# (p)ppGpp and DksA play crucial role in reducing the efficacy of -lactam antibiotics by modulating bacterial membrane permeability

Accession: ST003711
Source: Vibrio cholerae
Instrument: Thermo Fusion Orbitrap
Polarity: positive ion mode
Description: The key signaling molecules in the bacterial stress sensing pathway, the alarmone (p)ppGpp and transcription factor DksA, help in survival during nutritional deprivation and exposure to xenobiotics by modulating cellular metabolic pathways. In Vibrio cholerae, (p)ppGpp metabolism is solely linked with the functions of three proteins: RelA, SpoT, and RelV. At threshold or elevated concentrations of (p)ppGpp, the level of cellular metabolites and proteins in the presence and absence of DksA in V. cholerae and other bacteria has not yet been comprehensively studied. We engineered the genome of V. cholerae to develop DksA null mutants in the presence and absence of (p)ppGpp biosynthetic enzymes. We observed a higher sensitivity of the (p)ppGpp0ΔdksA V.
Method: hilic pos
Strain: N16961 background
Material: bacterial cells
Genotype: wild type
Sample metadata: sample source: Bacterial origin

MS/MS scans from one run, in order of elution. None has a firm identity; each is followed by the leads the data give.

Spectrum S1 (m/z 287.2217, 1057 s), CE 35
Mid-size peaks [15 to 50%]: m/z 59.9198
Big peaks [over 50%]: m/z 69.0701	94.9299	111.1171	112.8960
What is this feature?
[M+H]+ of C16H30O4, probably 2,2,4-Trimethyl-1,3-pentadienol diisobutyrate, CC(C)C(=O)OCC(C)(C)C(OC(=O)C(C)C)C(C)C. (p = 0.88).
Structure candidates for C16H30O4 [M+H]+, most likely first: 2,2,4-Trimethyl-1,3-pentadienol diisobutyrate, CC(C)C(=O)OCC(C)(C)C(OC(=O)C(C)C)C(C)C (0.88) | none of these (0.12)
Assigned peaks: 111.1171: C8H15+ | 69.0701: C5H9+

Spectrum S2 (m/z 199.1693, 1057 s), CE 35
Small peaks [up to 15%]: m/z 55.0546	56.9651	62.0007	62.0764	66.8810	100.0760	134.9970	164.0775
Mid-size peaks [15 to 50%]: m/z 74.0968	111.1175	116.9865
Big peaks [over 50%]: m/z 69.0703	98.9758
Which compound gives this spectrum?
Tentative composition C12H23O2+. Much of the strong signal is not assigned to this ion.

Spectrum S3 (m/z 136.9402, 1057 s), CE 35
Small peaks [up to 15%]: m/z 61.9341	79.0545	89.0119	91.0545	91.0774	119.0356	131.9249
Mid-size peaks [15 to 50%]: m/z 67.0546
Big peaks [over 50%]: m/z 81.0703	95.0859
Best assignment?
No annotation. The spectrum may be mixed.

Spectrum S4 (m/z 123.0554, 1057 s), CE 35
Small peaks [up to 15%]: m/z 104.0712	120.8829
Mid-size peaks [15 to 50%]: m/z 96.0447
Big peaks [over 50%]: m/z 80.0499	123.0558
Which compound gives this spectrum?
[M+H]+ of C6H6N2O; a weak lead is Isonicotinamide, NC(=O)c1ccncc1 or something close to it. (p = 0.53).
Structure candidates for C6H6N2O [M+H]+, most likely first: Nicotinamide, NC(=O)c1cccnc1 (0.30) | Isonicotinamide, NC(=O)c1ccncc1 (0.30) | none of these (0.40)
Assigned peaks: 123.0558: C6H7N2O+ precursor | 96.0447: C5H6NO+ (HCN lost) | 80.0499: C5H6N+ (HNCO lost)

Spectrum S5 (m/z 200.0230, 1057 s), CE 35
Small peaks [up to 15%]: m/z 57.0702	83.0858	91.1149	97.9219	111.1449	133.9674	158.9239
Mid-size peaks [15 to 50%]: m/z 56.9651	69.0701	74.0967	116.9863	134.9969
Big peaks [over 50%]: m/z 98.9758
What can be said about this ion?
Likely inorganic or metal-containing ion. (p = 0.80)

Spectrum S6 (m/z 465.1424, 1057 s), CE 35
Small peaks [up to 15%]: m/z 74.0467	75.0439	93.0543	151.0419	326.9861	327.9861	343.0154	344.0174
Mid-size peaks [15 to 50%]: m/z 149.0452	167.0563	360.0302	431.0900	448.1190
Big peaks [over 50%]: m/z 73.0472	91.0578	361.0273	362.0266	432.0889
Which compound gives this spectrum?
Likely metal adduct ion. (p = 0.81)

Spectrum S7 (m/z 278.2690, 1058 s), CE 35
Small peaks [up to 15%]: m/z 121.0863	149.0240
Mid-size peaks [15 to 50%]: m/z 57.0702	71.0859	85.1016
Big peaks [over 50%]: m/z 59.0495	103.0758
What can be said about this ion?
[M+NH4]+ of C15H32O3; a weak lead is 1-[2-(2-methoxyethoxy)ethoxy]decane, CCCCCCCCCCOCCOCCOC or something close to it. Class: Organooxygen compounds. (p = 0.52).
Structure candidates for C15H32O3 [M+NH4]+, most likely first: 1-[2-(2-methoxyethoxy)ethoxy]decane, CCCCCCCCCCOCCOCCOC (0.52) | 2-(1-decoxypropan-2-yloxy)ethanol, CCCCCCCCCCOCC(C)OCCO (0.04) | none of these (0.44)
Assigned peaks: 121.0863: C5H13O3+ | 103.0758: C5H11O2+ | 85.1016: C6H13+ | 71.0859: C5H11+ | 59.0495: C3H7O+ | 57.0702: C4H9+

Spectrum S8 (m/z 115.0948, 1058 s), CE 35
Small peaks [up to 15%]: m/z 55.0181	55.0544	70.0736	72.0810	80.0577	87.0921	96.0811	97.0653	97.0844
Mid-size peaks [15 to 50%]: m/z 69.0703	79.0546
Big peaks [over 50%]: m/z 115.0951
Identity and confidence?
[M+H]+ of C6H11NO; best candidate, uncertain: Caprolactam, OC1=NCCCCC1. The selected precursor is its M+1 isotope peak. (p = 0.68) The spectrum may be mixed.

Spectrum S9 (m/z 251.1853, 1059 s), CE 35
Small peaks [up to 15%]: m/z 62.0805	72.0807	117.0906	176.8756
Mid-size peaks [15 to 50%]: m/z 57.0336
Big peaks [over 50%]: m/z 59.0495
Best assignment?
[M+H]+ of C12H26O5; best candidate, uncertain: Tetrapropylene glycol, CC(O)COC(C)COC(C)COC(C)CO. Class: Organooxygen compounds. (p = 0.53).
Structure candidates for C12H26O5 [M+H]+, most likely first: Tetrapropylene glycol, CC(O)COC(C)COC(C)COC(C)CO (0.53) | CC(O)COC(C)COCC(C)OCC(C)O (0.06) | 1-[2-[2-(2-hydroxypropoxy)propoxy]propoxy]propan-2-ol, CC(O)COCC(C)OCC(C)OCC(C)O (0.05) | CC(O)COCC(C)OC(C)COCC(C)O (0.05) | 3-[3-[3-(3-hydroxypropoxy)propoxy]propoxy]propan-1-ol, OCCCOCCCOCCCOCCCO (0.05) | none of these (0.26)
Assigned peaks: 117.0906: C6H13O2+ | 59.0495: C3H7O+ | 57.0336: C3H5O+

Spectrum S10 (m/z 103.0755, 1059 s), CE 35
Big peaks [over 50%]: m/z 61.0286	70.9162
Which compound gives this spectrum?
Likely formula C5H10O2 ([M+H]+, ion C5H11O2+). A better scan would help confirm this. (p = 0.78).
Structure candidates for C5H10O2 [M+H]+, most likely first: Propyl acetate, CCCOC(C)=O (0.37) | Isopropyl acetate, CC(=O)OC(C)C (0.16) | isovalerate, CC(C)CC(=O)O (0.05) | none of these (0.42)
Assigned peaks: 61.0286: C2H5O2+ (C3H6 lost)

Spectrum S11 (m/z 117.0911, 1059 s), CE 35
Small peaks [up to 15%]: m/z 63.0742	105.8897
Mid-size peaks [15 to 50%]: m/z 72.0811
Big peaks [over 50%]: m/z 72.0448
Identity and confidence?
Likely formula C6H12O2 ([M+H]+, ion C6H13O2+). Much of the strong signal is not assigned to this ion.

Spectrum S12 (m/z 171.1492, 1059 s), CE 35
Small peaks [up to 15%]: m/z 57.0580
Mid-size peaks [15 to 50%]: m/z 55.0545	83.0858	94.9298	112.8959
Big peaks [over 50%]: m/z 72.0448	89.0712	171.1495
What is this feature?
[M+H]+ of C9H18N2O; best candidate, uncertain: 3-Cyclohexyl-1,1-dimethylurea, CN(C)C(=O)NC1CCCCC1. (p = 0.60).
Structure candidates for C9H18N2O [M+H]+, most likely first: 3-Cyclohexyl-1,1-dimethylurea, CN(C)C(=O)NC1CCCCC1 (0.60) | N,N,4,4,6-pentamethyl-5,6-dihydro-1,3-oxazin-2-amine, CC1CC(C)(C)N=C(N(C)C)O1 (0.05) | none of these (0.35)
Assigned peaks: 171.1495: C9H19N2O+ precursor | 89.0712: C3H9N2O+ (C6H10 lost) | 83.0858: C6H11+ (C3H8N2O lost) | 72.0448: C3H6NO+ (C6H13N lost) | 55.0545: C4H7+

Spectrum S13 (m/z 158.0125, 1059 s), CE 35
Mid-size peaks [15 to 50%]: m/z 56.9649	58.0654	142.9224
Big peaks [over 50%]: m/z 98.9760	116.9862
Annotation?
Likely inorganic or metal-containing ion. (p = 0.65)

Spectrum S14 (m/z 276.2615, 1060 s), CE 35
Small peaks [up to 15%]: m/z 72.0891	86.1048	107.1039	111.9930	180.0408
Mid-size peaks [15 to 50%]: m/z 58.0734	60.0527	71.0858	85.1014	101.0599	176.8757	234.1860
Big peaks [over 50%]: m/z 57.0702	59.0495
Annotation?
Likely formula C16H34O3 ([M+H]+, ion C16H35O3+). The selected precursor is its M+1 isotope peak. (p = 0.92)

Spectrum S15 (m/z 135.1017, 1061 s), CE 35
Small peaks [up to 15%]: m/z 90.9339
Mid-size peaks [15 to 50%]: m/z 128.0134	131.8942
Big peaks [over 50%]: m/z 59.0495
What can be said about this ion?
Likely formula C6H14O3 ([M+H]+, ion C6H15O3+). (p = 0.83).
Structure candidates for C6H14O3 [M+H]+, most likely first: 1,2,6-Hexanetriol, OCCCCC(O)CO (0.35) | Diglyme, COCCOCCOC (0.13) | poly(propylene glycol) macromolecule, CC(O)COC(C)CO (0.06) | none of these (0.46)
Assigned peaks: 59.0495: C3H7O+ (C3H8O2 lost)

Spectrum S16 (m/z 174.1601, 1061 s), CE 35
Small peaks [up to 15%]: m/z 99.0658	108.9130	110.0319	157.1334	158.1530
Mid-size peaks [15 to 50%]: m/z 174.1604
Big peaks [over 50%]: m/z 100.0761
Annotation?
Likely formula C8H19N3O ([M+H]+, ion C8H20N3O+). A better scan would help confirm this. (p = 0.84).
Structure candidates for C8H19N3O [M+H]+, most likely first: N-[3-(3-aminopropylamino)propyl]acetamide, CC(=O)NCCCNCCCN (0.22) | CC(=O)NCCCCNCCN (in silico) (0.10) | 5-(3-aminopropylamino)pentanamide, NCCCNCCCCC(N)=O (0.05) | none of these (0.63)
Assigned peaks: 174.1604: C8H20N3O+ precursor | 157.1334: C8H17N2O+ (NH3 lost) | 100.0761: C5H10NO+ (C3H10N2 lost)

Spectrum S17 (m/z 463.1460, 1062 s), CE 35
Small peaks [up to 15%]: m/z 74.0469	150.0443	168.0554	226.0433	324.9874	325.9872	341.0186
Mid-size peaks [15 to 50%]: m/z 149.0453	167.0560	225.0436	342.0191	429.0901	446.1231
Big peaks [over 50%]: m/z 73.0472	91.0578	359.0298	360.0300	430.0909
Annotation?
Likely siloxane background ion. (p = 0.95)

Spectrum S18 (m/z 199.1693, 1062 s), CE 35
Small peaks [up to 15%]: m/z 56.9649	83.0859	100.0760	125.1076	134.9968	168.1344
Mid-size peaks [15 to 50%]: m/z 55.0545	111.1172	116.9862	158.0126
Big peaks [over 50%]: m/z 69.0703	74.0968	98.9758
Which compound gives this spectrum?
Tentative composition C12H23O2+. Much of the strong signal is not assigned to this ion.

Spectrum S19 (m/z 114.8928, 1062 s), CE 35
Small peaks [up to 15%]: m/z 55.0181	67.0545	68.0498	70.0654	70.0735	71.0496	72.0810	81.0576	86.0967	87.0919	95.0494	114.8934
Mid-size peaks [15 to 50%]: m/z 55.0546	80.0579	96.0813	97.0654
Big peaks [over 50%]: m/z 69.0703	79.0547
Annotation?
No annotation. The spectrum may be mixed.

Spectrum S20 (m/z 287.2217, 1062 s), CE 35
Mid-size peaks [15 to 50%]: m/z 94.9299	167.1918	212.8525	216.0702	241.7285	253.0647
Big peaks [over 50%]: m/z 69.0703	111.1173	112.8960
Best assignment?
[M+H]+ of C16H30O4, probably 2,2,4-Trimethyl-1,3-pentadienol diisobutyrate, CC(C)C(=O)OCC(C)(C)C(OC(=O)C(C)C)C(C)C. Much of the strong signal is not assigned to this ion.

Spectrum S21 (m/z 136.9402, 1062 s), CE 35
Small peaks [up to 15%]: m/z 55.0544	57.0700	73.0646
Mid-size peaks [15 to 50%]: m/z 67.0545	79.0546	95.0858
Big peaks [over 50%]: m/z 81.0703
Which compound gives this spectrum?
No annotation. The spectrum may be mixed.

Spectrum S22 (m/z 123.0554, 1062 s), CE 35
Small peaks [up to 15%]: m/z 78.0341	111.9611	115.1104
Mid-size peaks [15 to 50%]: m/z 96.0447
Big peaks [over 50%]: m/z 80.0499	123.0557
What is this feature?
Likely Nicotinamide, NC(=O)c1cccnc1 or a close isomer (C6H6N2O, [M+H]+). Class: Pyridines and derivatives. (p = 0.71).
Structure candidates for C6H6N2O [M+H]+, most likely first: Nicotinamide, NC(=O)c1cccnc1 (0.44) | none of these (0.56)
Assigned peaks: 123.0557: C6H7N2O+ precursor | 96.0447: C5H6NO+ (HCN lost) | 80.0499: C5H6N+ (HNCO lost) | 78.0341: C5H4N+ (CH3NO lost)

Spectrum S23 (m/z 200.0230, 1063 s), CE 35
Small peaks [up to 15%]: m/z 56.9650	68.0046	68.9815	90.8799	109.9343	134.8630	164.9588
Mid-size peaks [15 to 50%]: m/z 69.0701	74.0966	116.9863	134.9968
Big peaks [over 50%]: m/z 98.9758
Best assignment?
Likely inorganic or metal-containing ion. (p = 0.80)

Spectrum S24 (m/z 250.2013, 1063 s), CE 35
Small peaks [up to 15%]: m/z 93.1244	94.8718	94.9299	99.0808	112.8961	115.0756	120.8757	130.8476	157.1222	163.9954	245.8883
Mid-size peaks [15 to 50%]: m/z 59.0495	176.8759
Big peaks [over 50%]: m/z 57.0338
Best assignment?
Likely formula C12H24O4 ([M+NH4]+, ion C12H28NO4+). A better scan would help confirm this. (p = 0.76).
Structure candidates for C12H24O4 [M+NH4]+, most likely first: C=CCOCC(C)OCC(C)OCC(C)O (0.31) | 2-[2-(2-prop-2-enoxypropoxy)propoxy]propan-1-ol, C=CCOC(C)COC(C)COC(C)CO (0.07) | none of these (0.62)
Assigned peaks: 157.1222: C9H17O2+ (C3H11NO2 lost) | 115.0756: C6H11O2+ | 99.0808: C6H11O+ | 59.0495: C3H7O+ | 57.0338: C3H5O+

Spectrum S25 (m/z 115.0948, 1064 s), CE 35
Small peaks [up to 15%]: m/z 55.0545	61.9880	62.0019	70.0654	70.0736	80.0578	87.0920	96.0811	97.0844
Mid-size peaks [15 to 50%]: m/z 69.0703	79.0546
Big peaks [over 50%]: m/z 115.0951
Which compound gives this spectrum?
[M+H]+ of C6H11NO; best candidate, uncertain: Caprolactam, OC1=NCCCCC1. The selected precursor is its M+1 isotope peak. (p = 0.68) The spectrum may be mixed.
